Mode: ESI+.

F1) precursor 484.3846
strong (>30%): 89.060 [C4H9O2+] 133.086 [C6H13O3+]
medium (5-30%): 85.102 [C6H13+] 177.115 229.220 327.207 467.357 [C24H51O8+ (NH3 lost)]
weak (<5%): 87.045 [C4H7O2+] 90.065 107.072 117.093 [C6H13O2+] 134.091 273.246 468.370
Result: Tentatively CCCCCCCCCCOCCOCCOCCOCCOCCOCCOCCO or a related isomer (C24H50O8, [M+NH4]+). Likely class: Organooxygen compounds. It comes off at 6.0 min.
Ranked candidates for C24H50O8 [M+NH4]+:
CCCCCCCCCCOCCOCCOCCOCCOCCOCCOCCO, p=0.66
not listed, p=0.34

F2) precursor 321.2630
strong (>30%): 89.060 155.070 173.083 217.110
medium (5-30%): 85.102 [C6H13+] 111.046 [C6H7O2+] 129.056 [C6H9O3+] 133.086 195.126 261.135
weak (<5%): 87.045 [C4H7O2+] 95.087 [C7H11+] 107.072 [C4H11O3+] 199.098
Result: Tentatively 2-[2-[2-(2-nonoxyethoxy)ethoxy]ethoxy]ethanol, CCCCCCCCCOCCOCCOCCOCCO (C17H36O5, [M+H]+). Likely class: Organooxygen compounds. It comes off at 5.7 min.
Ranked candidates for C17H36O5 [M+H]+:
2-[2-[2-(2-nonoxyethoxy)ethoxy]ethoxy]ethanol, CCCCCCCCCOCCOCCOCCOCCO, p=0.53
2-[2-[2-[2-(3-methyloctoxy)ethoxy]ethoxy]ethoxy]ethanol, CCCCCC(C)CCOCCOCCOCCOCCO, p=0.04
not listed, p=0.43

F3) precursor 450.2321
strong (>30%): 155.070 [C8H11O3+] 433.206 [C20H33O10+ (NH3 lost)]
medium (5-30%): 111.044 [C6H7O2+] 156.074 173.081 [C8H13O4+] 217.110 389.180 [C18H29O9+ (C2H7NO lost)] 434.210
weak (<5%): 83.051 129.056 [C6H9O3+] 390.190 433.149 435.221
Result: Likely 1,4,7,14,17,20-hexaoxacyclohexacosane-8,13,21,26-tetrone, O=C1CCCCC(=O)OCCOCCOC(=O)CCCCC(=O)OCCOCCO1 (C20H32O10, [M+NH4]+). Likely class: Carboxylic acids and derivatives. It comes off at 5.7 min.
Ranked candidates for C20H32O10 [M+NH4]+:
1,4,7,14,17,20-hexaoxacyclohexacosane-8,13,21,26-tetrone, O=C1CCCCC(=O)OCCOCCOC(=O)CCCCC(=O)OCCOCCO1, p=0.74
not listed, p=0.26

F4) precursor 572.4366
strong (>30%): 89.060 [C4H9O2+] 133.086 [C6H13O3+]
medium (5-30%): 85.102 [C6H13+] 87.045 [C4H7O2+] 117.091 [C6H13O2+] 177.112 [C8H17O4+] 229.216 [C14H29O2+] 273.242 [C16H33O3+] 555.410 [C28H59O10+ (NH3 lost)]
weak (<5%): 107.071 134.091 141.164 [C10H21+] 185.192 221.142
Result: Tentatively CCCCCCCCCCOCCOCCOCCOCCOCCOCCOCCOCCOCCO or a related isomer (C28H58O10, [M+NH4]+). Likely class: Organooxygen compounds. It comes off at 6.0 min.
Ranked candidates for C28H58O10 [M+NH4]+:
CCCCCCCCCCOCCOCCOCCOCCOCCOCCOCCOCCOCCO, p=0.52
CC(C)CCCCCCCOCCOCCOCCOCCOCCOCCOCCOCCOCCO, p=0.04
not listed, p=0.44

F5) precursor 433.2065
strong (>30%): 155.070 [C8H11O3+] 433.206 [precursor]
medium (5-30%): 83.050 [C5H7O+] 111.044 [C6H7O2+] 129.055 [C6H9O3+] 156.074 173.081 [C8H13O4+] 217.107 [C10H17O5+] 389.180 [C18H29O9+ (C2H4O lost)]
weak (<5%): 127.075 [C7H11O2+]
Result: Tentatively 1,4,7,14,17,20-hexaoxacyclohexacosane-8,13,21,26-tetrone, O=C1CCCCC(=O)OCCOCCOC(=O)CCCCC(=O)OCCOCCO1 (C20H32O10, [M+H]+). Likely class: Carboxylic acids and derivatives. It comes off at 6.1 min.
Ranked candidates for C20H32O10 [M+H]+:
1,4,7,14,17,20-hexaoxacyclohexacosane-8,13,21,26-tetrone, O=C1CCCCC(=O)OCCOCCOC(=O)CCCCC(=O)OCCOCCO1, p=0.67
not listed, p=0.33

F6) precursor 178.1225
strong (>30%): 119.049 [C8H7O+ (C3H9N lost)] 178.122 [precursor]
medium (5-30%): 88.022 91.055 [C7H7+ (C4H9NO lost)]
weak (<5%): 120.053 121.066 [C8H9O+ (C3H7N lost)] 132.104 155.977 172.954
Result: The ion is C11H16NO+. A better scan would help confirm this. It comes off at 6.2 min.

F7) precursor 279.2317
strong (>30%): 149.023 219.076 279.231 [precursor]
medium (5-30%): 81.070 [C6H9+] 85.102 [C6H13+] 89.060 95.086 [C7H11+] 109.101 [C8H13+] 113.098 [C7H13O+] 133.065 [C9H9O+] 133.103 [C10H13+] 135.119 [C10H15+] 237.087 239.093
Result: The ion is C18H31O2+. Likely class: Fatty Acyls. It comes off at 5.7 min.

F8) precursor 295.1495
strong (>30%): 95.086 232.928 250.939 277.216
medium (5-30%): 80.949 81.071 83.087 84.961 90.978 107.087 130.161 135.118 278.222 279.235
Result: Fragments with one fitting formula: 135.118 C10H15+, 130.161 C8H20N+, 107.087 C8H11+, 95.086 C7H11+, 83.087 C6H11+, 81.071 C6H9+. It comes off at 6.0 min.

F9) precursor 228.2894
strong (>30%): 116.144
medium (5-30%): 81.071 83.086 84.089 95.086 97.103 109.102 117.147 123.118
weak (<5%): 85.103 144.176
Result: No confident match or formula. It comes off at 5.6 min.

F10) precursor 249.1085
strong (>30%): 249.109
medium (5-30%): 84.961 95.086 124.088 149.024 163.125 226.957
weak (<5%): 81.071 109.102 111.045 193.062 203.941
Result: Ion formula probably C12H18NaO4+. A better scan would help confirm this. It comes off at 5.8 min.

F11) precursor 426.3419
strong (>30%): 89.060 [C4H9O2+] 133.086 [C6H13O3+]
medium (5-30%): 85.103 [C6H13+] 107.072 [C4H11O3+] 177.112 [C8H17O4+] 215.204 283.176 [C12H27O7+] 409.315 [C21H45O7+ (NH3 lost)] 410.327
Result: Tentatively CCCCCCCCCOCCOCCOCCOCCOCCOCCO (C21H44O7, [M+NH4]+). Likely class: Organooxygen compounds. It comes off at 5.7 min.
Ranked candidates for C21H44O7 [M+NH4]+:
CCCCCCCCCOCCOCCOCCOCCOCCOCCO, p=0.65
not listed, p=0.35

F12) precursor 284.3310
strong (>30%): 284.331 [precursor]
medium (5-30%): 186.221 [C12H28N+ (C7H14 lost)]
weak (<5%): 83.086 [C6H11+] 85.102 99.082 102.129 [C6H16N+] 116.145 [C7H18N+] 172.208 [C11H26N+] 187.225
Result: Ion formula probably C19H42N+. It comes off at 6.0 min.

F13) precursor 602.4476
strong (>30%): 89.061 [C4H9O2+] 133.088 [C6H13O3+]
medium (5-30%): 85.102 [C6H13+] 177.113 [C8H17O4+] 270.319 [C18H40N+]
weak (<5%): 76.004 87.045 [C4H7O2+] 106.857 133.110
Result: C29H64NO11+; most likely C29H60O11 as [M+NH4]+. No structure assigned. Likely class: Organooxygen compounds. A better scan would help confirm this. It comes off at 5.7 min.
Ranked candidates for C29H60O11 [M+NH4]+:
CCCCCCCCCOCCOCCOCCOCCOCCOCCOCCOCCOCCOCCO, p=0.17
CCCCCCCC(C)OCCOCCOCCOCCOCCOCCOCCOCCOCCOCCO (in silico), p=0.03
not listed, p=0.80

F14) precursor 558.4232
strong (>30%): 89.060 [C4H9O2+] 133.086 [C6H13O3+]
medium (5-30%): 85.102 [C6H13+] 87.045 [C4H7O2+] 117.093 [C6H13O2+] 127.149 [C9H19+] 171.176 [C11H23O+] 177.112 [C8H17O4+] 215.200 [C13H27O2+] 259.231 270.320 415.261 541.394 [C27H57O10+ (NH3 lost)]
weak (<5%): 134.091
Result: Tentatively CCCCCCCCCOCCOCCOCCOCCOCCOCCOCCOCCOCCO (C27H56O10, [M+NH4]+). Likely class: Organooxygen compounds. It comes off at 5.7 min.
Ranked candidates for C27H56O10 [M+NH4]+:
CCCCCCCCCOCCOCCOCCOCCOCCOCCOCCOCCOCCO, p=0.69
not listed, p=0.31

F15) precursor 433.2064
strong (>30%): 155.070 [C8H11O3+] 433.206 [precursor]
medium (5-30%): 83.050 [C5H7O+] 111.044 [C6H7O2+] 129.055 [C6H9O3+] 156.073 173.081 [C8H13O4+] 217.107 [C10H17O5+] 389.180 [C18H29O9+ (C2H4O lost)]
weak (<5%): 127.075 [C7H11O2+]
Result: Tentatively 1,4,7,14,17,20-hexaoxacyclohexacosane-8,13,21,26-tetrone, O=C1CCCCC(=O)OCCOCCOC(=O)CCCCC(=O)OCCOCCO1 (C20H32O10, [M+H]+). Likely class: Carboxylic acids and derivatives. It comes off at 5.8 min.
Ranked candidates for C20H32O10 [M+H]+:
1,4,7,14,17,20-hexaoxacyclohexacosane-8,13,21,26-tetrone, O=C1CCCCC(=O)OCCOCCOC(=O)CCCCC(=O)OCCOCCO1, p=0.67
not listed, p=0.33

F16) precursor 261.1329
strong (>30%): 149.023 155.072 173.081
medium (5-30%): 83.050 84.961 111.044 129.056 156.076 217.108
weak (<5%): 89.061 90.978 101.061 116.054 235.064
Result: Likely magnesium adduct ion: MgC12H19N3O2+. It comes off at 5.8 min.

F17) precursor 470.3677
strong (>30%): 89.061 [C4H9O2+] 133.086 [C6H13O3+]
medium (5-30%): 85.102 [C6H13+] 90.065 117.092 [C6H13O2+] 134.091 177.112 [C8H17O4+] 215.201 [C13H27O2+] 259.230 327.207 453.343 [C23H49O8+ (NH3 lost)] 454.354
weak (<5%): 127.149
Result: Tentatively CCCCCCCCCOCCOCCOCCOCCOCCOCCOCCO (C23H48O8, [M+NH4]+). Likely class: Organooxygen compounds. It comes off at 5.7 min.
Ranked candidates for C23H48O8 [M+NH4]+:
CCCCCCCCCOCCOCCOCCOCCOCCOCCOCCO, p=0.62
not listed, p=0.38

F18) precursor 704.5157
strong (>30%): 89.061 [C4H9O2+] 133.086 [C6H13O3+]
medium (5-30%): 85.102 [C6H13+] 87.045 [C4H7O2+] 177.115 704.525 [precursor]
weak (<5%): 85.098 110.949 123.951
Result: Ion formula probably C34H74NO13+. Likely class: Organooxygen compounds. It comes off at 6.1 min.

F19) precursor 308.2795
strong (>30%): 89.060 151.096 [C6H15O4+]
medium (5-30%): 85.102 [C6H13+] 107.072 [C4H11O3+] 133.086 152.102 291.253 [C16H35O4+ (NH3 lost)] 292.261
weak (<5%): 90.064
Result: Tentatively 2-[2-(2-decoxyethoxy)ethoxy]ethanol, CCCCCCCCCCOCCOCCOCCO or a related isomer (C16H34O4, [M+NH4]+). Likely class: Organooxygen compounds. It comes off at 6.1 min.
Ranked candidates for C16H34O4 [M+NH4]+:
2-[2-(2-decoxyethoxy)ethoxy]ethanol, CCCCCCCCCCOCCOCCOCCO, p=0.56
2-[2-[2-(8-methylnonoxy)ethoxy]ethoxy]ethanol, CC(C)CCCCCCCOCCOCCOCCO, p=0.11
not listed, p=0.33

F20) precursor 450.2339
strong (>30%): 155.070 [C8H11O3+] 433.206 [C20H33O10+ (NH3 lost)]
medium (5-30%): 111.046 [C6H7O2+] 156.076 173.081 [C8H13O4+] 217.110 389.181 [C18H29O9+ (C2H7NO lost)] 434.210
weak (<5%): 83.051 129.056 174.086 390.188 433.150 435.220
Result: Likely 1,4,7,14,17,20-hexaoxacyclohexacosane-8,13,21,26-tetrone, O=C1CCCCC(=O)OCCOCCOC(=O)CCCCC(=O)OCCOCCO1 (C20H32O10, [M+NH4]+). Likely class: Carboxylic acids and derivatives. It comes off at 6.2 min.
Ranked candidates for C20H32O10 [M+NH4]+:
1,4,7,14,17,20-hexaoxacyclohexacosane-8,13,21,26-tetrone, O=C1CCCCC(=O)OCCOCCOC(=O)CCCCC(=O)OCCOCCO1, p=0.74
not listed, p=0.26

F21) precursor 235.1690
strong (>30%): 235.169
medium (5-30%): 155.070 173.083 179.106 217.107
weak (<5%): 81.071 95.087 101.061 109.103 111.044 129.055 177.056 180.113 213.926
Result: Ion formula probably C15H23O2+. It comes off at 6.2 min.

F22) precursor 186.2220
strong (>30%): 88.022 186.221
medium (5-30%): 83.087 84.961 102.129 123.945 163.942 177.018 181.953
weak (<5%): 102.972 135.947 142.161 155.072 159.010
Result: The ion is C12H28N+. Possibly formed in the source. It comes off at 6.2 min.

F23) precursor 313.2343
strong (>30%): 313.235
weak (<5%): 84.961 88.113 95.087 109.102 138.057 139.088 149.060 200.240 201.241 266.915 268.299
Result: The ion is C16H34NaO4+. This ion alone may not settle the call. It comes off at 6.1 min.

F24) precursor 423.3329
strong (>30%): 89.060 [C4H9O2+] 133.088 [C6H13O3+]
medium (5-30%): 85.102 [C6H13+] 90.978 177.114 [C8H17O4+] 220.937
weak (<5%): 107.071 288.925 379.309
Result: Tentatively CCCCCCCCCCOCCOCCOCCOCCOCCOCCO or a related isomer (C22H46O7, [M+H]+). Likely class: Organooxygen compounds. It comes off at 6.1 min.
Ranked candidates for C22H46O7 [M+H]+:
CCCCCCCCCCOCCOCCOCCOCCOCCOCCO, p=0.63
not listed, p=0.37

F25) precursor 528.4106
strong (>30%): 89.060 [C4H9O2+] 133.086 [C6H13O3+]
medium (5-30%): 85.102 [C6H13+] 90.064 117.091 [C6H13O2+] 177.112 [C8H17O4+] 229.220 273.242 [C16H33O3+] 371.227 [C16H35O9+] 511.384 [C26H55O9+ (NH3 lost)]
weak (<5%): 87.045 [C4H7O2+] 141.165 185.193 512.388
Result: Tentatively CCCCCCCCCCOCCOCCOCCOCCOCCOCCOCCOCCO or a related isomer (C26H54O9, [M+NH4]+). Likely class: Organooxygen compounds. It comes off at 6.1 min.
Ranked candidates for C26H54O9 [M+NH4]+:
CCCCCCCCCCOCCOCCOCCOCCOCCOCCOCCOCCO, p=0.69
not listed, p=0.31

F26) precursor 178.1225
strong (>30%): 119.049 [C8H7O+ (C3H9N lost)] 178.122 [precursor]
medium (5-30%): 88.022 91.055 [C7H7+ (C4H9NO lost)]
weak (<5%): 81.071 120.054 121.066 132.102 137.098 [C9H13O+ (C2H3N lost)] 155.974 172.954
Result: The ion is C11H16NO+. A better scan would help confirm this. It comes off at 5.8 min.

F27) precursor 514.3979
strong (>30%): 89.060 [C4H9O2+] 133.086 [C6H13O3+]
medium (5-30%): 85.102 [C6H13+] 171.177 177.112 [C8H17O4+] 215.204 221.142 259.231 497.365
weak (<5%): 87.045 [C4H7O2+] 117.092 [C6H13O2+] 371.233
Result: Tentatively CCCCCCCCCOCCOCCOCCOCCOCCOCCOCCOCCO (C25H52O9, [M+NH4]+). Likely class: Organooxygen compounds. It comes off at 5.7 min.
Ranked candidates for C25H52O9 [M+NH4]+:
CCCCCCCCCOCCOCCOCCOCCOCCOCCOCCOCCO, p=0.65
not listed, p=0.35

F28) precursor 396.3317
strong (>30%): 89.060 [C4H9O2+] 133.086 [C6H13O3+] 379.305 [C20H43O6+ (NH3 lost)]
medium (5-30%): 85.102 [C6H13+] 177.112 [C8H17O4+] 229.216 239.149 [C10H23O6+] 380.309
weak (<5%): 90.064 107.071 [C4H11O3+] 134.089 151.097 195.126 240.152
Result: Tentatively 2-[2-[2-[2-(2-decoxyethoxy)ethoxy]ethoxy]ethoxy]ethanol, CCCCCCCCCCOCCOCCOCCOCCOCCO or a related isomer (C20H42O6, [M+NH4]+). Likely class: Organooxygen compounds. It comes off at 6.1 min.
Ranked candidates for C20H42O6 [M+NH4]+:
2-[2-[2-[2-(2-decoxyethoxy)ethoxy]ethoxy]ethoxy]ethanol, CCCCCCCCCCOCCOCCOCCOCCOCCO, p=0.55
CCCCC(C)CCCCOCCOCCOCCOCCOCCO, p=0.06
CCCCCC(CCC)COCCOCCOCCOCCOCCO, p=0.04
not listed, p=0.35

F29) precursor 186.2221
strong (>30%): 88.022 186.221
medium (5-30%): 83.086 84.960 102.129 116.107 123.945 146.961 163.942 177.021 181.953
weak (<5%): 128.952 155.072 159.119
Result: Ion formula probably C12H28N+. Possibly formed in the source. It comes off at 5.5 min.

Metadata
Species: Homo sapiens
Mass spectrometer: Q Exactive
Study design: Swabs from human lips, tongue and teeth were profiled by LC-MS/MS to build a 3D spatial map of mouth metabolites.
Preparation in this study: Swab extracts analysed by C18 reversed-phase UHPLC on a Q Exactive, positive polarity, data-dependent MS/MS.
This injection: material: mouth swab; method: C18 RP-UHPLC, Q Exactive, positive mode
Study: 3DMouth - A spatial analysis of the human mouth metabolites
